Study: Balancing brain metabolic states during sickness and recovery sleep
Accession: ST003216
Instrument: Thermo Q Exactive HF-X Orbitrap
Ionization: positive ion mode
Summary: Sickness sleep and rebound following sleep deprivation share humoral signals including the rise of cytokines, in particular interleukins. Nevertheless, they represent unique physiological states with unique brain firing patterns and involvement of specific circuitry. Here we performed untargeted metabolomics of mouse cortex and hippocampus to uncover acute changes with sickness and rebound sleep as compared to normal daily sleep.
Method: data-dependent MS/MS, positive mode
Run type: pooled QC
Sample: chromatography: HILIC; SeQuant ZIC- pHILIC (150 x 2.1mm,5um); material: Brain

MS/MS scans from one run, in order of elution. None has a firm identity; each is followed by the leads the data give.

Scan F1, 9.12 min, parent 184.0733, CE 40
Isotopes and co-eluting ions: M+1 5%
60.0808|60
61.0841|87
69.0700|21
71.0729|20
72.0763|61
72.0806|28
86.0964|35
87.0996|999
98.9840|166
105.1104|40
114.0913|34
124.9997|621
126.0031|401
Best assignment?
The ion is C7H15KNO2+. This ion alone may not settle the call. Some main peaks are unassigned, so the spectrum may be mixed.

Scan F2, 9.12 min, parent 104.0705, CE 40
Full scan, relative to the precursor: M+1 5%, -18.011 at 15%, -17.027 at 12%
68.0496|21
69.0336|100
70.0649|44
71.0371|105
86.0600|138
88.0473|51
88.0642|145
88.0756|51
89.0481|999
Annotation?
C4H10NO2+; most likely C4H9NO2 as [M+H]+. No structure assigned.

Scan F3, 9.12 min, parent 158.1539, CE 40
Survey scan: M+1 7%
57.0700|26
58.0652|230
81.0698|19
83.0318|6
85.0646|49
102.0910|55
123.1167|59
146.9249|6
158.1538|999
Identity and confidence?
[M+H]+ of C9H19NO; best candidate, uncertain: 2,2,6,6-Tetramethyl-4-piperidinol, CC1(C)CC(O)CC(C)(C)N1.
Candidates for C9H19NO [M+H]+, with the chance of each: 2,2,6,6-Tetramethyl-4-piperidinol, CC1(C)CC(O)CC(C)(C)N1, p=0.55 | other, p=0.45
Peak assignments: 57.0700 C4H9+ | 58.0652 C3H8N+ | 81.0698 C6H9+ | 85.0646 C5H9O+ | 102.0910 C5H12NO+ | 123.1167 C9H15+ | 158.1538 precursor
